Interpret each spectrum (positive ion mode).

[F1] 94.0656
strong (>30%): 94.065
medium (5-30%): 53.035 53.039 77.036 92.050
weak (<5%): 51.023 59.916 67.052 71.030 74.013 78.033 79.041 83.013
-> Small ions: 92.050 C6H6N+, 78.033 C5H4N+, 53.039 C4H5+, 51.023 C4H3+. No confident formula. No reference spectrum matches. Observed at 593 s.

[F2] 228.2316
strong (>30%): 228.232 [C14H30NO+ (precursor)]
medium (5-30%): 88.076 [C4H10NO+] 102.091 [C5H12NO+]
weak (<5%): 55.054 [C4H7+] 57.069 [C4H9+] 58.072 60.044 [C2H6NO+] 61.068 71.086 [C5H11+] 74.060 [C3H8NO+] 79.055 [C6H7+] 81.071 [C6H9+] 83.048 [C5H7O+] 83.084 84.959 85.064 [C5H9O+] 86.096 [C5H12N+] 89.079 95.086 [C7H11+] 97.101 [C7H13+] 100.077 109.103 115.075 116.107 [C6H14NO+] 129.959 130.121 132.091 140.981 143.116 147.122 148.959 168.139 175.146 184.200 200.212 211.161
-> [M+H]+ of C14H29NO; a weak lead is Tetradecanamide, CCCCCCCCCCCCCC(N)=O or something close to it. Observed at 594 s.
Candidates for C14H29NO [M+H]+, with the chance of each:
Tetradecanamide, CCCCCCCCCCCCCC(N)=O, p=61%
NN-Dimethyllauramide, CCCCCCCCCCCC(=O)N(C)C, p=7%
other, p=32%

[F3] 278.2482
strong (>30%): 81.070 [C6H9+] 93.067 95.086 [C7H11+] 109.101 [C8H13+] 123.116 [C9H15+] 149.023
medium (5-30%): 67.055 [C5H7+] 79.054 [C6H7+] 83.085 [C6H11+] 91.054 [C7H7+] 96.089 97.064 105.071 107.087 111.118 119.084 121.100 [C9H13+] 122.106 125.081 131.092 135.079 135.115 137.133 [C10H17+] 147.116 [C11H15+] 149.038 149.134 149.140 153.134 156.144 159.115 161.133 [C12H17+] 163.115 163.146 243.207 261.231 262.223
-> Ion formula probably C18H32NO+. Observed at 603 s.

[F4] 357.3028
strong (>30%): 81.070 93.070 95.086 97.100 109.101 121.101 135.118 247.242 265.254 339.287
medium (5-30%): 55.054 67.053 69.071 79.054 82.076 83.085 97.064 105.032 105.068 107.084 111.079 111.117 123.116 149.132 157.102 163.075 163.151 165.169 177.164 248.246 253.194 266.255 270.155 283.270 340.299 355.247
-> Small ions: 157.102 C12H13+, 149.132 C11H17+, 135.118 C10H15+, 123.116 C9H15+, 121.101 C9H13+, 111.117 C8H15+, 109.101 C8H13+, 97.100 C7H13+, 95.086 C7H11+, 93.070 C7H9+, 83.085 C6H11+, 81.070 C6H9+, 79.054 C6H7+, 69.071 C5H9+, 55.054 C4H7+. No confident formula. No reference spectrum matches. Observed at 592 s.

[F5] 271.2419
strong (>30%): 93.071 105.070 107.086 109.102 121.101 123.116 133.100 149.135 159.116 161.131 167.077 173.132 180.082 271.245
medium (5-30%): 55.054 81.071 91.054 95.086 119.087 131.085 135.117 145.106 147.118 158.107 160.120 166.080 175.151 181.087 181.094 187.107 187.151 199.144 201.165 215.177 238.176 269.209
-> Small ions: 173.132 C13H17+, 135.117 C10H15+, 131.085 C10H11+, 121.101 C9H13+, 107.086 C8H11+, 105.070 C8H9+, 95.086 C7H11+, 93.071 C7H9+, 91.054 C7H7+, 55.054 C4H7+. Commonly read as 91.054 (benzyl or tropylium), though other structures fit. No confident formula. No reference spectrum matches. Observed at 603 s.

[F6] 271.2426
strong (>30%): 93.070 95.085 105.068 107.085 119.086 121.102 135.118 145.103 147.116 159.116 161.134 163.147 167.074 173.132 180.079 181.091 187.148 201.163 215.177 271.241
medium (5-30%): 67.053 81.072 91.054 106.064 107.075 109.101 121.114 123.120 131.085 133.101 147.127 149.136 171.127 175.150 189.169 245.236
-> Ion formula probably C20H31+. A better scan would help confirm this. Observed at 602 s.

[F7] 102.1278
strong (>30%): 102.129 [C6H16N+ (precursor)]
medium (5-30%): 46.065 [C2H8N+ (C4H8 lost)] 58.065 [C3H8N+ (C3H8 lost)] 59.060 72.084 74.096 [C4H12N+ (C2H4 lost)]
weak (<5%): 51.024 53.036 56.965 57.933 61.927 73.086 75.098 88.023 95.019 98.006 100.077 100.110
-> [M+H]+ of C6H15N; best candidate, uncertain: Triethylamine, CCN(CC)CC. A better scan would help confirm this. Observed at 598 s.
Candidates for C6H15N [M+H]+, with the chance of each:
Triethylamine, CCN(CC)CC, p=63%
other, p=37%

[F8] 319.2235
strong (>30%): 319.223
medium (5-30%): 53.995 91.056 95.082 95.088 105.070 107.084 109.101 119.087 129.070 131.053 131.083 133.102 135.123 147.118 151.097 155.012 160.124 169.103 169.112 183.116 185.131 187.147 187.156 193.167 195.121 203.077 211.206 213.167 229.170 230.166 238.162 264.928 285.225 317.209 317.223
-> Ion formula C18H32NaO3+; adduct and structure open. This ion alone may not settle the call. Observed at 599 s.

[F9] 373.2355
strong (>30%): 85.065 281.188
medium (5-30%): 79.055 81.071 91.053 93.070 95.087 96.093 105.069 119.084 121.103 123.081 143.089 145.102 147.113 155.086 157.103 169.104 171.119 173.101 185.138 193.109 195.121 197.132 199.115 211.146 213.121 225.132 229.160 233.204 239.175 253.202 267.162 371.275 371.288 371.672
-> Ion C23H33O4+, likely [M+H]+ of C23H32O4; structure open. Observed at 587 s.

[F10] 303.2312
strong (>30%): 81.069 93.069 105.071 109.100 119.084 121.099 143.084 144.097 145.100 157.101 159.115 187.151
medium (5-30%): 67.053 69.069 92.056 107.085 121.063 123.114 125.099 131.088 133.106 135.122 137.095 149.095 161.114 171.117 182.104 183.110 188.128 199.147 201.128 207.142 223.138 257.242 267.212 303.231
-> Ion formula C20H31O2+; adduct and structure open. Observed at 589 s.

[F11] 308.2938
strong (>30%): 67.054 [C5H7+] 81.069 [C6H9+] 95.085 [C7H11+] 97.100 [C7H13+] 109.101 [C8H13+]
medium (5-30%): 55.055 [C4H7+] 57.071 [C4H9+] 83.048 83.086 [C6H11+] 91.054 [C7H7+] 93.069 100.074 105.071 107.085 [C8H11+] 107.090 114.091 [C6H12NO+] 119.085 [C9H11+] 121.100 [C9H13+] 122.114 123.117 [C9H15+] 125.129 135.041 137.094 137.138 147.119 151.117 154.124 159.116 161.100 161.133 [C12H17+] 273.258 [C20H33+ (H2O + NH3 lost)] 273.267 274.271 277.235 291.268 [C20H35O+ (NH3 lost)] 308.297 [C20H38NO+ (precursor)]
-> Probably FA 20:2 amide, C20H37NO, as [M+H]+. Observed at 588 s.

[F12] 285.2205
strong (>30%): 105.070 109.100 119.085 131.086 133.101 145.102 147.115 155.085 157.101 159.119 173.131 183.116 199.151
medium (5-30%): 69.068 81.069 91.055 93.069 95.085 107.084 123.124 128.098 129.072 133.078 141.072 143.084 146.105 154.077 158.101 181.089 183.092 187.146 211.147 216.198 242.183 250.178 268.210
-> Ion formula C20H29O+; adduct and structure open. Observed at 590 s.

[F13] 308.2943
strong (>30%): 81.069 [C6H9+] 83.086 [C6H11+] 95.086 [C7H11+] 97.101 [C7H13+] 109.102 [C8H13+] 291.270
medium (5-30%): 55.054 [C4H7+] 69.069 [C5H9+] 91.053 93.070 [C7H9+] 96.088 97.064 [C6H9O+] 98.104 100.075 [C5H10NO+] 105.068 107.086 [C8H11+] 109.065 [C7H9O+] 111.080 [C7H11O+] 111.117 [C8H15+] 114.091 [C6H12NO+] 119.085 [C9H11+] 119.089 121.102 [C9H13+] 123.117 [C9H15+] 133.103 135.118 [C10H15+] 137.100 147.116 [C11H15+] 149.131 161.131 177.164 [C13H21+] 195.110 195.149 207.181 210.145 226.218
-> Ion C20H38NO+, likely [M+H]+ of C20H37NO; structure open. Observed at 590 s.

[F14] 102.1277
strong (>30%): 58.065 [C3H8N+ (C3H8 lost)] 102.127 [C6H16N+ (precursor)]
medium (5-30%): 46.065 [C2H8N+ (C4H8 lost)] 59.061 59.069 60.045 74.096 [C4H12N+ (C2H4 lost)]
weak (<5%): 53.013 56.965 72.081 [C4H10N+ (C2H6 lost)] 73.085 78.047 80.034 88.024 94.943 97.014
-> [M+H]+ of C6H15N; best candidate, uncertain: Triethylamine, CCN(CC)CC. Class: Organonitrogen compounds. A better scan would help confirm this. Observed at 596 s.
Candidates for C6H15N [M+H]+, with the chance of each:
Triethylamine, CCN(CC)CC, p=63%
other, p=37%

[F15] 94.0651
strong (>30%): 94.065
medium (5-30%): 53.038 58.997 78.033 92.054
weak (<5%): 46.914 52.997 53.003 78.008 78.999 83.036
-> Ion formula probably C6H8N+. Observed at 601 s.

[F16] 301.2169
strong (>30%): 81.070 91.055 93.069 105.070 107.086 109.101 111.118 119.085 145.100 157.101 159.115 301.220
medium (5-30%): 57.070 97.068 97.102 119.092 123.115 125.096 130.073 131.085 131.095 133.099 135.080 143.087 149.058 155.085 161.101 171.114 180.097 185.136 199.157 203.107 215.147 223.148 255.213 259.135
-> Ion formula probably C20H29O2+. Observed at 602 s.

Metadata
Organism: Dictyotales
Acquired on: UHPLC-ESI-MS qTof
Preparation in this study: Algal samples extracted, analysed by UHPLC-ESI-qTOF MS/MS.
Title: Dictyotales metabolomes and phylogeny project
